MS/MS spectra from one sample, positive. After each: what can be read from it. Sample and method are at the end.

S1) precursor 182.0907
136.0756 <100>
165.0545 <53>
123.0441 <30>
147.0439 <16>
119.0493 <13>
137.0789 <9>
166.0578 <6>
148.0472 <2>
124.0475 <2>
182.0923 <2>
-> By mass alone: 136.0756 C8H10NO+, 123.0441 C7H7O2+. Commonly read as 136.0756 (tyrosine immonium), though other structures fit. The spectrum may be mixed. RT = 455 s Energy setting: 30.

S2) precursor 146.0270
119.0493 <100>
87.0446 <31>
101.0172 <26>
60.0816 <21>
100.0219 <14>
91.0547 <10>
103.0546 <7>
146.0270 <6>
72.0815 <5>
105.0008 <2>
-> Ion formula probably C5H8NO2S+. The call may need more than this one scan. Some main peaks are unassigned, so the spectrum may be mixed. The spectrum may be mixed. RT = 456 s Energy setting: 30.

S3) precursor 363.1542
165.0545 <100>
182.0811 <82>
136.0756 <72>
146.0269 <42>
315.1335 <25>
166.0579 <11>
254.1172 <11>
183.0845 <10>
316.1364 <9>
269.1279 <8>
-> Likely Tyrosine, NC(Cc1ccc(O)cc1)C(=O)O (C9H11NO3, [2M+H]+). Another ion of the same compound would help confirm this. (p = 0.86). RT = 458 s Energy setting: 30.

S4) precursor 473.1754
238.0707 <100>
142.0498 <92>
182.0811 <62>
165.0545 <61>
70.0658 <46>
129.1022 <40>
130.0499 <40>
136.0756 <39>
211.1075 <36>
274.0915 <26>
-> By mass alone: 142.0498 C6H8NO3+, 136.0756 C8H10NO+, 130.0499 C5H8NO3+, 129.1022 C6H13N2O+, 70.0658 C4H8N+. Commonly read as 136.0756 (tyrosine immonium), 70.0658 (proline immonium), though other structures fit. Formula candidates: C20H29N2O11+ (score 0.39, explains 100%). RT = 458 s Energy setting: 30.

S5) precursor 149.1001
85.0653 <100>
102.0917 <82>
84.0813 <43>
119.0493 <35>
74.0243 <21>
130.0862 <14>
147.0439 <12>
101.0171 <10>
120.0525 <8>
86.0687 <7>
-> Composition C6H14NO3+; not identified further. What was isolated is the M+1 isotope of that ion. (p = 0.98). RT = 459 s Energy setting: 30.

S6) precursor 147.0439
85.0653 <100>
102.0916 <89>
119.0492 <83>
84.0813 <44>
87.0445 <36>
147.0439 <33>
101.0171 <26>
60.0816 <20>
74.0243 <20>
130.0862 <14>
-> Mass differences fit CO to 119.0492. By mass alone: 85.0653 C5H9O+, 84.0813 C5H10N+. Commonly read as 84.0813 (lysine or pipecolate immonium), though other structures fit. RT = 459 s Energy setting: 30.

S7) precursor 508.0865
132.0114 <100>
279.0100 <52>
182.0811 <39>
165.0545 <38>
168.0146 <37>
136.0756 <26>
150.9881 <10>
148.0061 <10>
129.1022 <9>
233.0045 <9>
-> By mass alone: 136.0756 C8H10NO+, 129.1022 C6H13N2O+. Commonly read as 136.0756 (tyrosine immonium), though other structures fit. RT = 460 s Energy setting: 30.

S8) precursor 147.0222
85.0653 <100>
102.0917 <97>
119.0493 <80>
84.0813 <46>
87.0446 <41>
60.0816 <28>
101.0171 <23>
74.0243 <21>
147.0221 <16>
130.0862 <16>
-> Ion formula probably C4H7N2O2S+. The call may need more than this one scan. Some main peaks are unassigned, so the spectrum may be mixed. The spectrum may be mixed. RT = 461 s Energy setting: 30.

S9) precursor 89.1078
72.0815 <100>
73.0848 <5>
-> Mass differences fit NH3 to 72.0815. Ion C4H13N2+, likely [M+H]+ of C4H12N2; structure open. Class: Organonitrogen compounds. (p = 0.81). RT = 462 s Energy setting: 30.
Possible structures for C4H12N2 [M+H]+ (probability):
- Putrescine, NCCCCN, p=0.11
- 1,1-Dimethylethylenediamine, CN(C)CCN, p=0.05
- N-Ethylethylenediamine, CCNCCN, p=0.03
- something else, p=0.81

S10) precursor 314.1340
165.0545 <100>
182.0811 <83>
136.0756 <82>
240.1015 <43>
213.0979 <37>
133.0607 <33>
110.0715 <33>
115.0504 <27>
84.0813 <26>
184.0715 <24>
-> Ion formula probably C13H20N3O6+. (p = 0.71). RT = 463 s Energy setting: 30.

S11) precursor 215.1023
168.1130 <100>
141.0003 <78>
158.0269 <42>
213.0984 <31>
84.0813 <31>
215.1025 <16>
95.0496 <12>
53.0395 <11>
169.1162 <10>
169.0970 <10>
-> By mass alone: 95.0496 C6H7O+, 84.0813 C5H10N+. Commonly read as 84.0813 (lysine or pipecolate immonium), though other structures fit. The spectrum may be mixed. RT = 463 s Energy setting: 30.

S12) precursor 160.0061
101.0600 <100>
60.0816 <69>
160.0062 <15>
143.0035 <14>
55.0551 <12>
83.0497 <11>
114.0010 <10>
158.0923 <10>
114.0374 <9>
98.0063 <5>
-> Composition C5H6NO3S+; not identified further. A better scan would help confirm this. The spectrum may be mixed. RT = 463 s Energy setting: 30.

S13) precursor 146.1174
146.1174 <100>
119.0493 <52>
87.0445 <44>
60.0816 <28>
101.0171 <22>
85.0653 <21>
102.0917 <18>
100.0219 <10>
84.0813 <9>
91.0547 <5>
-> Mass differences fit C3H9N to 87.0445. Composition C7H16NO2+; not identified further. (p = 0.98). RT = 464 s Energy setting: 30.

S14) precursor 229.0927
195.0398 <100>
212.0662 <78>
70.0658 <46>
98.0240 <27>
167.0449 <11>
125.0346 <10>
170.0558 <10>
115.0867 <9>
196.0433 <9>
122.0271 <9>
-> Mass differences fit NH3 to 212.0662. Ion formula probably C8H13N4O4+. (p = 0.65). RT = 466 s Energy setting: 30.

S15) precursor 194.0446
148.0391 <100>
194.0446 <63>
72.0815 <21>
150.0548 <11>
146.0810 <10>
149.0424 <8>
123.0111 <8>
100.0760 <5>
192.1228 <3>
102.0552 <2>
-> Mass differences fit CO2 to 150.0548, CH2O2 to 148.0391. Likely Dopachrome, O=C1C=C2CC(C(=O)O)NC2=CC1=O (C9H7NO4, [M+H]+). (p = 0.71). RT = 467 s Energy setting: 30.
Possible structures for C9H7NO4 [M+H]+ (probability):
- Dopachrome, O=C1C=C2CC(C(=O)O)NC2=CC1=O, p=0.71
- something else, p=0.29

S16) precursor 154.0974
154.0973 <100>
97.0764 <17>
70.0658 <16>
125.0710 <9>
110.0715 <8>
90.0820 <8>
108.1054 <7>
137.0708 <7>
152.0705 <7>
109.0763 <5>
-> Mass differences fit NH3 to 137.0708, CH3NO to 109.0763. Ion C7H12N3O+, likely [M+H]+ of C7H11N3O; structure open. (p = 0.82). RT = 467 s Energy setting: 30.

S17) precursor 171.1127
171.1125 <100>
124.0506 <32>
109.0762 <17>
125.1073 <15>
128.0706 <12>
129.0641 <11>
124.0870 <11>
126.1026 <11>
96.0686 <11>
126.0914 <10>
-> Mass differences fit CH3NO to 126.0914, CH2O2 to 125.1073. Ion C8H15N2O2+, likely [M+H]+ of C8H14N2O2; structure open. (p = 0.84). RT = 467 s Energy setting: 30.

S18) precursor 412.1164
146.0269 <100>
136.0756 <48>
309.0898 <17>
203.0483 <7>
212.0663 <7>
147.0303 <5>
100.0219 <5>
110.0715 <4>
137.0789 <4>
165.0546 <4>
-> By mass alone: 136.0756 C8H10NO+. Commonly read as 136.0756 (tyrosine immonium), though other structures fit. Formula candidates: C17H22N3O7S+ (score 0.58, explains 92%). If right, neutral C17H21N3O7S, [M+H]+. RT = 468 s Energy setting: 30.

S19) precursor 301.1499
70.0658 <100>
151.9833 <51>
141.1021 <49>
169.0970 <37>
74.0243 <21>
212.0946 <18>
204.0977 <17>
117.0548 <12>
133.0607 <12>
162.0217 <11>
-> [M+H]+ of C12H20N4O5; a weak lead is Pro-Ala-Asn, CC(NC(=O)C1CCCN1)C(=O)NC(CC(N)=O)C(=O)O or something close to it. (p = 0.52). RT = 468 s Energy setting: 30.
Possible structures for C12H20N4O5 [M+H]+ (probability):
- Pro-Ala-Asn, CC(NC(=O)C1CCCN1)C(=O)NC(CC(N)=O)C(=O)O, p=0.50
- something else, p=0.50

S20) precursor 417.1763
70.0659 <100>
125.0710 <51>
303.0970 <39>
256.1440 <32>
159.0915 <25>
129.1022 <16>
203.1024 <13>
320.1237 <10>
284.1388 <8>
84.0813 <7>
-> [M+H]+ of C20H24N4O6; a weak lead is O=C(O)CC(NC(=O)C(Cc1c[nH]c2ccccc12)NC(=O)C1CCCN1)C(=O)O or something close to it. (p = 0.68). RT = 468 s Energy setting: 30.
Possible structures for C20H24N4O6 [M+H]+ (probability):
- O=C(O)CC(NC(=O)C(Cc1c[nH]c2ccccc12)NC(=O)C1CCCN1)C(=O)O, p=0.68
- something else, p=0.32

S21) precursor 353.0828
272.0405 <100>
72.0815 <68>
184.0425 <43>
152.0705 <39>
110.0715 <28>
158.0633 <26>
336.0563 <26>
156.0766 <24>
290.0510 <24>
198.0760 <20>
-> Mass differences fit NH3 to 336.0563. By mass alone: 152.0705 C8H10NO2+, 72.0815 C4H10N+. Formula candidates: C12H21N2O6S2+ (score 0.54, explains 86%). RT = 469 s Energy setting: 30.

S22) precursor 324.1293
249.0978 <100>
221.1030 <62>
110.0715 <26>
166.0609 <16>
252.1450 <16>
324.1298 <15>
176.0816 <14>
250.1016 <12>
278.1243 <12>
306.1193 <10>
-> Mass differences fit H2O to 306.1193, CH2O2 to 278.1243, C2H5NO2 to 249.0978. [M+H]+ of C13H17N5O5; a weak lead is Anorexigenic peptide, O=C(O)CNC(=O)C(Cc1cnc[nH]1)NC(=O)C1CCC(=O)N1 or something close to it. (p = 0.64). RT = 470 s Energy setting: 30.
Possible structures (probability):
- Anorexigenic peptide, O=C(O)CNC(=O)C(Cc1cnc[nH]1)NC(=O)C1CCC(=O)N1 as [M+H]+, p=0.64
- NC(CCC(=O)O)C(=O)NC(Cc1cnc[nH]1)C(=O)NCC(=O)O as [M+H-H2O]+, p=0.05
- something else, p=0.31

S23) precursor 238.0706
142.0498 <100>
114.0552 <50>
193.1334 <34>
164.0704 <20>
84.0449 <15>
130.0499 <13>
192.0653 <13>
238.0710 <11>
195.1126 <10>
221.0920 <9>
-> Mass differences fit CH2O2 to 192.0653, C2H2O3 to 164.0704. [M+H]+ of C11H11NO5; a weak lead is O=C(CN1C(=O)CCC1C(=O)O)c1ccco1 or something close to it. (p = 0.51). RT = 470 s Energy setting: 30.
Possible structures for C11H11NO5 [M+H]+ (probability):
- O=C(CN1C(=O)CCC1C(=O)O)c1ccco1, p=0.36
- something else, p=0.64

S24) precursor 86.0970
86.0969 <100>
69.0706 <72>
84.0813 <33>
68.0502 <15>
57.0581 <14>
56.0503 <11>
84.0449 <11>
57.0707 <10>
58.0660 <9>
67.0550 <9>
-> Mass differences fit NH3 to 69.0706, C2H4 to 58.0660. Ion C5H12N+, likely [M+H]+ of C5H11N; structure open. (p = 0.75). RT = 471 s Energy setting: 30.
Possible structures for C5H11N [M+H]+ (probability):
- Piperidine, C1CCNCC1, p=0.19
- Cyclopentylamine, NC1CCCC1, p=0.06
- something else, p=0.75

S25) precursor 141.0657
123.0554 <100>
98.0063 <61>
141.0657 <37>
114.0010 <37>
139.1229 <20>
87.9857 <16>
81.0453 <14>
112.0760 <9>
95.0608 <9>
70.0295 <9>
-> Mass differences fit H2O to 123.0554, C2H4O2 to 81.0453. Ion C6H9N2O2+, likely [M+H]+ of C6H8N2O2; structure open. RT = 471 s Energy setting: 30.

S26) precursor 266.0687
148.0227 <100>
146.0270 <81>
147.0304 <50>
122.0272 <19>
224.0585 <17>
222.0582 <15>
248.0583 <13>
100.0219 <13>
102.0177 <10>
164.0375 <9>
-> Mass differences fit H2O to 248.0583, C2H2O to 224.0585. Ion formula probably C9H16NO6S+. (p = 0.60). RT = 471 s Energy setting: 30.

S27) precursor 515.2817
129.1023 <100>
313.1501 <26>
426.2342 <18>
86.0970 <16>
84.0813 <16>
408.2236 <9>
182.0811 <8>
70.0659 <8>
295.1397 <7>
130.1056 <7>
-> By mass alone: 129.1023 C6H13N2O+, 86.0970 C5H12N+, 84.0813 C5H10N+, 70.0659 C4H8N+. Commonly read as 86.0970 (leucine or isoleucine immonium), 84.0813 (lysine or pipecolate immonium), though other structures fit. Formula candidates: C24H44N4O4PS+ (score 0.24, explains 96%). RT = 472 s Energy setting: 30.

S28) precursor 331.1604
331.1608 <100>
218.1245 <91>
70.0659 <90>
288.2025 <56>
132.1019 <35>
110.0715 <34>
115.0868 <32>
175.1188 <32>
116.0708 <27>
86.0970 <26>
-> Ion C13H23N4O6+, likely [M+H]+ of C13H22N4O6; structure open. A better scan would help confirm this. (p = 0.77) The spectrum may be mixed. RT = 472 s Energy setting: 30.

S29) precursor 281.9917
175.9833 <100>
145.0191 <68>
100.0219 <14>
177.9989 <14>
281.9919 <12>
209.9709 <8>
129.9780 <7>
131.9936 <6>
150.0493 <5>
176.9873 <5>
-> Ion C8H12NO4S3+, likely [M+H]+ of C8H11NO4S3; structure open. (p = 0.79). RT = 473 s Energy setting: 30.

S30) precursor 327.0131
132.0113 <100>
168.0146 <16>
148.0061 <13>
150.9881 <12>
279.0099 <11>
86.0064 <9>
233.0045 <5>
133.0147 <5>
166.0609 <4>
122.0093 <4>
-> Mass differences fit CH4S to 279.0099. Ion C9H15N2O5S3+, likely [M+H]+ of C9H14N2O5S3; structure open. Class: Carboxylic acids and derivatives. (p = 0.84). RT = 474 s Energy setting: 30.

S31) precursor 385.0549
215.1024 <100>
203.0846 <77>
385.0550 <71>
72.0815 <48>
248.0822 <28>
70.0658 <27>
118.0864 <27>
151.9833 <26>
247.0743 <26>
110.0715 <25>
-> By mass alone: 118.0864 C5H12NO2+, 110.0715 C5H8N3+, 72.0815 C4H10N+, 70.0658 C4H8N+. Commonly read as 110.0715 (histidine immonium), 70.0658 (proline immonium), though other structures fit. Formula candidates: C11H17N2O11S+ (score 0.22, explains 82%). RT = 474 s Energy setting: 30.

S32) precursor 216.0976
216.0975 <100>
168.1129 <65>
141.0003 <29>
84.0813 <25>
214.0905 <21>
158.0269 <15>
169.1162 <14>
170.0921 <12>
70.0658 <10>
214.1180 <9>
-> Mass differences fit CH2O2 to 170.0921. Ion formula probably C8H14N3O4+. Another ion of the same compound would help confirm this. RT = 476 s Energy setting: 30.

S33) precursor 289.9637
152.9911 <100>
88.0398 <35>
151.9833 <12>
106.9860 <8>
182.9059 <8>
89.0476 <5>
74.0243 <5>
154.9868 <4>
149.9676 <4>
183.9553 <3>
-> By mass alone: 88.0398 C3H6NO2+, 74.0243 C2H4NO2+. RT = 477 s Energy setting: 30.

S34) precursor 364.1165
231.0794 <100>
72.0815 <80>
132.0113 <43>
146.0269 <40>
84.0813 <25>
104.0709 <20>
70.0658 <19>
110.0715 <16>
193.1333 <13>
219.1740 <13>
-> By mass alone: 110.0715 C5H8N3+, 104.0709 C4H10NO2+, 84.0813 C5H10N+, 72.0815 C4H10N+, 70.0658 C4H8N+. Commonly read as 110.0715 (histidine immonium), 84.0813 (lysine or pipecolate immonium), 70.0658 (proline immonium), though other structures fit. Formula candidates: C13H22N3O7S+ (score 0.40, explains 88%). RT = 477 s Energy setting: 30.

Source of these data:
Source: Mus musculus gut microbiota
Acquired on: Thermo Q Exactive Orbitrap
Dose: 4 g/L
Method: HILIC positive mode
Time: 24 h
Material: culture medium of fecal microbiota
Treatment: 13C-cellulose
Sample: matrix: Media
Data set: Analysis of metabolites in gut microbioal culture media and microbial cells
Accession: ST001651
